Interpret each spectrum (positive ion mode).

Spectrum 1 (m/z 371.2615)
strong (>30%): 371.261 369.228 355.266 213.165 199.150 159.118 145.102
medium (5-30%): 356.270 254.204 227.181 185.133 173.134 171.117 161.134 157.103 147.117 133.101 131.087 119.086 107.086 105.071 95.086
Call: Composition C24H35O3+; not identified further. Likely class: Steroids and steroid derivatives. (p = 0.98). RT 280 s.
Fragment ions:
- m/z 95.086 C7H11+
- m/z 105.071 C8H9+
- m/z 107.086 C8H11+
- m/z 119.086 C9H11+
- m/z 131.087 C10H11+
- m/z 133.101 C10H13+
- m/z 145.102 C11H13+
- m/z 147.117 C11H15+
- m/z 157.103 C12H13+
- m/z 159.118 C12H15+
- m/z 161.134 C12H17+
- m/z 171.117 C13H15+
- m/z 173.134 C13H17+ loss of C11H18O3
- m/z 185.133 C14H17+ loss of C10H18O3
- m/z 199.150 C15H19+ loss of C9H16O3
- m/z 213.165 C16H21+ loss of C8H14O3
- m/z 227.181 C17H23+ loss of C7H12O3
- m/z 371.261 C24H35O3+ precursor

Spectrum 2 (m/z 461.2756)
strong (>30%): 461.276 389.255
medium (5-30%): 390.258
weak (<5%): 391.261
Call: C21H42NaO9+; most likely C21H42O9 as [M+Na]+. No structure assigned. This scan alone may not settle the call. (p = 0.72). RT 281 s.
Chance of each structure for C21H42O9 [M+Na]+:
- 29% CCCCCCOCCOCCOCCOCCOCCOCCOCCC(=O)O
- 6% CC(O)COC(C)COC(C)COC(C)COC(C)COC(C)COCCC(=O)O
- 65% not listed

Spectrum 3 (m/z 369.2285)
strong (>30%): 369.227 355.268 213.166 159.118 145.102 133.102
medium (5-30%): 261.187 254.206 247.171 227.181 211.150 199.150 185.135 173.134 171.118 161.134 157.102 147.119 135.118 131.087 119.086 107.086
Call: Ion formula probably C20H33O6+. This ion alone may not settle the call. (p = 0.60). RT 282 s.
Fragment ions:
- m/z 107.086 C8H11+
- m/z 119.086 C9H11+
- m/z 131.087 C10H11+
- m/z 133.102 C10H13+
- m/z 135.118 C10H15+
- m/z 145.102 C11H13+
- m/z 147.119 C11H15+
- m/z 157.102 C12H13+
- m/z 159.118 C12H15+
- m/z 161.134 C12H17+
- m/z 171.118 C13H15+ loss of C7H18O6
- m/z 173.134 C13H17+ loss of C7H16O6
- m/z 185.135 C14H17+ loss of C6H16O6
- m/z 199.150 C15H19+ loss of C5H14O6
- m/z 227.181 C17H23+ loss of C3H10O6
- m/z 247.171 C16H23O2+ loss of C4H10O4
- m/z 261.187 C17H25O2+ loss of C3H8O4
- m/z 369.227 C20H33O6+ precursor

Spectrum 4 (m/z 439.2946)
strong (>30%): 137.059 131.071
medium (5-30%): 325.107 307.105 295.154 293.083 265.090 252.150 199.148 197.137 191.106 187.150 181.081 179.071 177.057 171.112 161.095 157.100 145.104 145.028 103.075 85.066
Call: C21H43O9+; most likely C21H42O9 as [M+H]+. No structure assigned. This scan alone may not settle the call. (p = 0.73). RT 283 s.
Fragment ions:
- m/z 85.066 C5H9O+
- m/z 103.075 C5H11O2+
- m/z 131.071 C6H11O3+
- m/z 137.059 C8H9O2+
- m/z 145.028 C9H5O2+
- m/z 157.100 C12H13+
- m/z 161.095 C11H13O+
- m/z 179.071 C10H11O3+
- m/z 187.150 C14H19+
- m/z 191.106 C12H15O2+
- m/z 199.148 C15H19+
Chance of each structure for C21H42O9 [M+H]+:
- 11% CC(O)COC(C)COC(C)COC(C)COC(C)COC(C)COC(C)C(=O)O (in silico)
- 6% CC(O)COC(C)COC(C)COC(C)COC(C)COC(C)COCCC(=O)O
- 83% not listed

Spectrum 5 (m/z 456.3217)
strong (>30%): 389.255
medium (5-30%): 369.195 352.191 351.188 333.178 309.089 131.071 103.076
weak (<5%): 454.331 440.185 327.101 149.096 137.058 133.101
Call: Ion formula probably C21H46NO9+. This scan alone may not settle the call. (p = 0.69). RT 285 s.
Fragment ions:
- m/z 103.076 C5H11O2+
- m/z 131.071 C6H11O3+
- m/z 133.101 C10H13+
- m/z 137.058 C8H9O2+
- m/z 149.096 C10H13O+
- m/z 389.255 C20H37O7+ loss of CH9NO2

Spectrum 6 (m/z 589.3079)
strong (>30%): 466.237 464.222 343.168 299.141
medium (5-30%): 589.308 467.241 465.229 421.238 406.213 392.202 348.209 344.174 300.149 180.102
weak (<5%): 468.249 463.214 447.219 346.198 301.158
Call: C33H41N4O6+; most likely C33H40N4O6 as [M+H]+. No structure assigned. Likely class: Tetrapyrroles and derivatives. (p = 0.82). RT 287 s.
Fragment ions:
- m/z 180.102 C10H14NO2+
- m/z 300.149 C20H18N3+
- m/z 346.198 C15H28N3O6+
- m/z 348.209 C22H26N3O+
- m/z 447.219 C28H31O5+ loss of C5H10N4O
- m/z 463.214 C28H31O6+ loss of C5H10N4
- m/z 465.229 C28H33O6+ loss of C5H8N4
- m/z 589.308 C33H41N4O6+ precursor
Chance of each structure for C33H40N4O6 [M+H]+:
- 13% CC=C1C(=CC2=NC(=Cc3[nH]c(CC4NC(=O)C(CC)=C4C)c(C)c3CCC(=O)O)C(CCC(=O)O)=C2C)NC(=O)C1C (in silico)
- 87% not listed

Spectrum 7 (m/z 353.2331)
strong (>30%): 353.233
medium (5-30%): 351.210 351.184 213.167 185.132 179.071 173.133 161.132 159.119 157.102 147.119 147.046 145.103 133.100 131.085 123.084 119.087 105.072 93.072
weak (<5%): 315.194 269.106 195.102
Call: Ion formula probably C20H33O5+. (p = 0.87). RT 288 s.
Fragment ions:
- m/z 105.072 C8H9+
- m/z 119.087 C9H11+
- m/z 131.085 C10H11+
- m/z 133.100 C10H13+
- m/z 145.103 C11H13+
- m/z 147.046 C9H7O2+
- m/z 147.119 C11H15+
- m/z 157.102 C12H13+ loss of C8H20O5
- m/z 161.132 C12H17+ loss of C8H16O5
- m/z 173.133 C13H17+ loss of C7H16O5
- m/z 179.071 C10H11O3+ loss of C10H22O2
- m/z 185.132 C14H17+ loss of C6H16O5
- m/z 195.102 C11H15O3+ loss of C9H18O2
- m/z 353.233 C20H33O5+ precursor

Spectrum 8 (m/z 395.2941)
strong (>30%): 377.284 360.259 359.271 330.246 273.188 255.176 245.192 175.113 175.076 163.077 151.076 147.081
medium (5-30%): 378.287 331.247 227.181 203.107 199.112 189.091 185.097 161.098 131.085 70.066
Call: Ion formula probably C22H39N2O4+. This scan alone may not settle the call. (p = 0.78). RT 290 s.
Fragment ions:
- m/z 70.066 C4H8N+
- m/z 131.085 C10H11+
- m/z 147.081 C10H11O+
- m/z 151.076 C9H11O2+
- m/z 161.098 C11H13O+
- m/z 163.077 C10H11O2+
- m/z 175.076 C11H11O2+
- m/z 175.113 C12H15O+
- m/z 185.097 C13H13O+
- m/z 189.091 C12H13O2+
- m/z 199.112 C14H15O+ loss of C8H24N2O3
- m/z 203.107 C13H15O2+ loss of C9H24N2O2
- m/z 245.192 C17H25O+ loss of C5H14N2O3
- m/z 330.246 C21H32NO2+ loss of CH7NO2
- m/z 359.271 C22H35N2O2+ loss of 2 H2O
- m/z 377.284 C22H37N2O3+ loss of H2O

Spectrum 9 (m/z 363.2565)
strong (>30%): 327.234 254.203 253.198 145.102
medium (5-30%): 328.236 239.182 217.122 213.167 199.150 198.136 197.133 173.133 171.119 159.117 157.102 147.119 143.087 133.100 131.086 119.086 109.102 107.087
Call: Ion formula probably C22H35O4+. (p = 0.79). RT 294 s.
Fragment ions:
- m/z 107.087 C8H11+
- m/z 109.102 C8H13+
- m/z 119.086 C9H11+
- m/z 131.086 C10H11+
- m/z 133.100 C10H13+
- m/z 143.087 C11H11+
- m/z 145.102 C11H13+
- m/z 147.119 C11H15+
- m/z 157.102 C12H13+
- m/z 159.117 C12H15+
- m/z 171.119 C13H15+ loss of C9H20O4
- m/z 173.133 C13H17+ loss of C9H18O4
- m/z 197.133 C15H17+ loss of C7H18O4
- m/z 199.150 C15H19+ loss of C7H16O4
- m/z 217.122 C14H17O2+ loss of C8H18O2
- m/z 327.234 C22H31O2+ loss of 2 H2O

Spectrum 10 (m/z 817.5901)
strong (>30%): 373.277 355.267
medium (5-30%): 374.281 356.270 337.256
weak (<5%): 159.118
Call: Ion formula probably C48H81O10+. This scan alone may not settle the call. (p = 0.83). RT 295 s.
Fragment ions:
- m/z 159.118 C12H15+
- m/z 355.267 C24H35O2+
- m/z 373.277 C24H37O3+
Chance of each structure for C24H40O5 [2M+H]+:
- 30% Muricholic acid, CC(CCC(=O)O)C1CCC2C3C(O)C(O)C4CC(O)CCC4(C)C3CCC12C
- 5% CC(CCC(=O)O)C1CCC2C3C(O)CC4CC(O)CCC4(C)C3C(O)CC12C
- 65% not listed

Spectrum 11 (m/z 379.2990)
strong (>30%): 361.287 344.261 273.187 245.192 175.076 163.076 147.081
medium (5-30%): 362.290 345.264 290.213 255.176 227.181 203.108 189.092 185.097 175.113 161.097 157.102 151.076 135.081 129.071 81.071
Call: Ion formula probably C22H39N2O3+. (p = 0.74). RT 296 s.
Fragment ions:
- m/z 81.071 C6H9+
- m/z 129.071 C10H9+
- m/z 135.081 C9H11O+
- m/z 147.081 C10H11O+
- m/z 151.076 C9H11O2+
- m/z 157.102 C12H13+
- m/z 161.097 C11H13O+
- m/z 163.076 C10H11O2+
- m/z 175.076 C11H11O2+
- m/z 175.113 C12H15O+
- m/z 185.097 C13H13O+ loss of C9H26N2O2
- m/z 189.092 C12H13O2+ loss of C10H26N2O
- m/z 203.108 C13H15O2+ loss of C9H24N2O
- m/z 245.192 C17H25O+ loss of C5H14N2O2
- m/z 290.213 C18H28NO2+ loss of C4H11NO
- m/z 344.261 C22H34NO2+ loss of H2O + NH3
- m/z 361.287 C22H37N2O2+ loss of H2O

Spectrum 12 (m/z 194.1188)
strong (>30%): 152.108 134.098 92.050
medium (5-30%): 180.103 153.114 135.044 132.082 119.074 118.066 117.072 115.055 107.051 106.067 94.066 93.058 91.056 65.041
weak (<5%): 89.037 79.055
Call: Likely fusaric acid methyl ester, CCCCc1ccc(C(=O)OC)nc1 (C11H15NO2, [M+H]+). Likely class: Pyridines and derivatives. (p = 0.77). RT 298 s.
Fragment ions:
- m/z 79.055 C6H7+ loss of C5H9NO2
- m/z 89.037 C7H5+ loss of C4H11NO2
- m/z 91.056 C7H7+ loss of C4H9NO2
- m/z 92.050 C6H6N+ loss of C5H10O2
- m/z 94.066 C6H8N+ loss of C5H8O2
- m/z 106.067 C7H8N+ loss of C4H8O2
- m/z 107.051 C7H7O+ loss of C4H9NO
- m/z 115.055 C9H7+ loss of C2H9NO2
- m/z 117.072 C9H9+ loss of C2H7NO2
- m/z 118.066 C8H8N+ loss of C3H8O2
- m/z 132.082 C9H10N+ loss of C2H6O2
- m/z 134.098 C9H12N+ (*c1ccc(CCCC)cn1)
- m/z 135.044 C8H7O2+ loss of C3H9N
- m/z 152.108 C9H14NO+ loss of C2H2O
- m/z 180.103 C10H14NO2+ loss of CH2
Chance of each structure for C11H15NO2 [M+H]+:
- 77% fusaric acid methyl ester, CCCCc1ccc(C(=O)OC)nc1
- 23% not listed

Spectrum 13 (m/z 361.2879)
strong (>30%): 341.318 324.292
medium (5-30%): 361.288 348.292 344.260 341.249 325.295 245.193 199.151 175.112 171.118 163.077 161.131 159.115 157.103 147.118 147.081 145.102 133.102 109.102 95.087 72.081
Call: Ion formula probably C22H37N2O2+. This scan alone may not settle the call. (p = 0.87). RT 300 s.
Fragment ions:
- m/z 72.081 C4H10N+
- m/z 95.087 C7H11+
- m/z 109.102 C8H13+
- m/z 133.102 C10H13+
- m/z 145.102 C11H13+
- m/z 147.081 C10H11O+
- m/z 147.118 C11H15+
- m/z 161.131 C12H17+
- m/z 163.077 C10H11O2+ loss of C12H26N2
- m/z 171.118 C13H15+ loss of C9H22N2O2
- m/z 175.112 C12H15O+ loss of C10H22N2O
- m/z 199.151 C15H19+ loss of C7H18N2O2
- m/z 245.193 C17H25O+ loss of C5H12N2O
- m/z 344.260 C22H34NO2+ loss of NH3
- m/z 361.288 C22H37N2O2+ precursor

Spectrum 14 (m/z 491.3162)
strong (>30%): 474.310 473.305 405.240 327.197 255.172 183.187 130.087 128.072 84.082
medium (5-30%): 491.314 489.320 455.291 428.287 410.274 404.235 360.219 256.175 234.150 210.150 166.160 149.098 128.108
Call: Ion formula probably C27H43N2O6+. This scan alone may not settle the call. (p = 0.65). RT 301 s.
Fragment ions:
- m/z 84.082 C5H10N+
- m/z 128.072 C6H10NO2+
- m/z 128.108 C7H14NO+
- m/z 130.087 C6H12NO2+
- m/z 149.098 C10H13O+
- m/z 166.160 C11H20N+
- m/z 183.187 C11H23N2+
- m/z 210.150 C12H20NO2+
- m/z 234.150 C14H20NO2+
- m/z 327.197 C21H27O3+ loss of C6H16N2O3
- m/z 360.219 C21H30NO4+ loss of C6H13NO2
- m/z 410.274 C26H36NO3+ loss of CH7NO3
- m/z 455.291 C27H39N2O4+ loss of 2 H2O
- m/z 473.305 C27H41N2O5+ loss of H2O
- m/z 491.314 C27H43N2O6+ precursor

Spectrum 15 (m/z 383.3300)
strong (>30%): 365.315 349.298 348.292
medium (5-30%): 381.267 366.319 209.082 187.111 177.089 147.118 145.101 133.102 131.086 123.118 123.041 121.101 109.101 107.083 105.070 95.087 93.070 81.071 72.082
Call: Ion formula probably C27H43O+. RT 301 s.

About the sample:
Sample origin: Mus musculus
Mass spectrometer: maXis
Preparation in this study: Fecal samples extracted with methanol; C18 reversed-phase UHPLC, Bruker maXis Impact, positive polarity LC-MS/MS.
This injection: material: feces; method: C18 RP-UHPLC, positive mode, maXis Impact; extract: methanol
Title: SEED Mouse Fecal
MassIVE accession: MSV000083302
